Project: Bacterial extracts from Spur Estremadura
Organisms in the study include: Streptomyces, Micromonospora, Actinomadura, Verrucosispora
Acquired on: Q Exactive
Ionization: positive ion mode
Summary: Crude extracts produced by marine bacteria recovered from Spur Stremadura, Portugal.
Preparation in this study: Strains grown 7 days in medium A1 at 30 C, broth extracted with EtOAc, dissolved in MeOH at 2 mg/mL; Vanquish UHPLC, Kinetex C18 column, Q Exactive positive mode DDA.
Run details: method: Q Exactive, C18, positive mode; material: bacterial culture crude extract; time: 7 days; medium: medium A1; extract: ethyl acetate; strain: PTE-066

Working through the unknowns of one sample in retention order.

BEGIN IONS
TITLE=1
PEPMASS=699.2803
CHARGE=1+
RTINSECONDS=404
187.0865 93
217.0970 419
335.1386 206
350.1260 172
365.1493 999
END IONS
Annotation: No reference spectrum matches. Ranked ion formulas (unconfirmed): C28H47N2O18+, score 0.09.

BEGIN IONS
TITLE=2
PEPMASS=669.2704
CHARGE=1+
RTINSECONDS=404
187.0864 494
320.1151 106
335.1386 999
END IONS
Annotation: Possibly a dimer of the ion at 335.1386. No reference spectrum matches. Ranked ion formulas (unconfirmed): C27H45N2O17+, score 0.18.

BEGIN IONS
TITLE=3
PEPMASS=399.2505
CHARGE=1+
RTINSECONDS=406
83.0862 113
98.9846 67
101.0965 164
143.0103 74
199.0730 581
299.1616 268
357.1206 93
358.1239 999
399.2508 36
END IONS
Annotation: Ion formula C18H40O7P+; adduct and structure open. Likely class: Organic phosphoric acids and derivatives. Estimated probability 0.97.
Peaks:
399.2508: precursor
299.1616: C12H28O6P+
199.0730: C6H16O5P+
143.0103: C2H8O5P+
101.0965: C6H13O+
98.9846: H4O4P+
83.0862: C6H11+

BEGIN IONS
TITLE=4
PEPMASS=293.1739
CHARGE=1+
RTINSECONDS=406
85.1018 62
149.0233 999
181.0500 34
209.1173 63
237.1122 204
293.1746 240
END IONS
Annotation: Ion C17H25O4+, likely [M+H]+ of C17H24O4; structure open. Estimated probability 0.87.
Peaks:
293.1746: precursor
237.1122: C13H17O4+
209.1173: C12H17O3+
149.0233: C8H5O3+
85.1018: C6H13+

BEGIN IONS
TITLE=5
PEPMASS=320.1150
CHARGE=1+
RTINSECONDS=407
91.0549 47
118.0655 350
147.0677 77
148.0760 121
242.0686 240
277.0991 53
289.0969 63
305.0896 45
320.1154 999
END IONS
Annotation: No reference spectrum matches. Ranked ion formulas (unconfirmed): C16H19ClN3O2+, score 0.16; C13H22NO6S+, score 0.08. Mass differences fit C6H6 to 242.0686. By mass alone: 118.0655 C8H8N+, 91.0549 C7H7+.

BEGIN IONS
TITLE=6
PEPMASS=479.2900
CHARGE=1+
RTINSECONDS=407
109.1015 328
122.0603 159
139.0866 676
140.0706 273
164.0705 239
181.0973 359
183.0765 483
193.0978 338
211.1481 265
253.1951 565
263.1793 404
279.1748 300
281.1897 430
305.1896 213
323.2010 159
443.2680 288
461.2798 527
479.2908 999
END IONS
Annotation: Likely Ikarugamycin, CCC1C(C)CC2C1C=CC1C3CC=CC(=O)NCCCc4[nH]c(O)c(c4O)C(=O)C=CC3CC12 (C29H38N2O4, [M+H]+). Estimated probability 0.83.
Peaks:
479.2908: precursor
461.2798: C29H37N2O3+
443.2680: C29H35N2O2+
323.2010: C22H27O2+
305.1896: C22H25O+
281.1897: C20H25O+
279.1748: C20H23O+
263.1793: C20H23+
253.1951: C19H25+
211.1481: C16H19+
193.0978: C10H13N2O2+
183.0765: C8H11N2O3+
181.0973: C9H13N2O2+
164.0705: C9H10NO2+
140.0706: C7H10NO2+
139.0866: C7H11N2O+
122.0603: C7H8NO+
109.1015: C8H13+
Ranked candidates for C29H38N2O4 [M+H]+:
Ikarugamycin, CCC1C(C)CC2C1C=CC1C3CC=CC(=O)NCCCc4[nH]c(O)c(c4O)C(=O)C=CC3CC12 83%
pactamide C, CCC1CC2CC3C=CC=CC(=O)NCCCC4NC(=O)C(=C4O)C(=O)C=CC=CCC3C2C1C 5%
other 12%

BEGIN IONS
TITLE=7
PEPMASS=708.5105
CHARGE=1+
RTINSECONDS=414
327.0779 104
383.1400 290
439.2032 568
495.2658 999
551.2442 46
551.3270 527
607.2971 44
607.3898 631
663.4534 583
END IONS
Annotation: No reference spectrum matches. Ranked ion formulas (unconfirmed): C46H66N3O3+, score 0.20. Mass differences fit C2H7N to 663.4534.

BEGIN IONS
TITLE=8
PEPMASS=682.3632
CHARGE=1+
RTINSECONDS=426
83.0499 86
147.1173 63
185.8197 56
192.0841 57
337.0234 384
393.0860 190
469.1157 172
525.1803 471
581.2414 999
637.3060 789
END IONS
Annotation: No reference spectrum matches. Ranked ion formulas (unconfirmed): C35H56NO10S+, score 0.32. Mass differences fit C2H7N to 637.3060. By mass alone: 147.1173 C11H15+, 83.0499 C5H7O+.
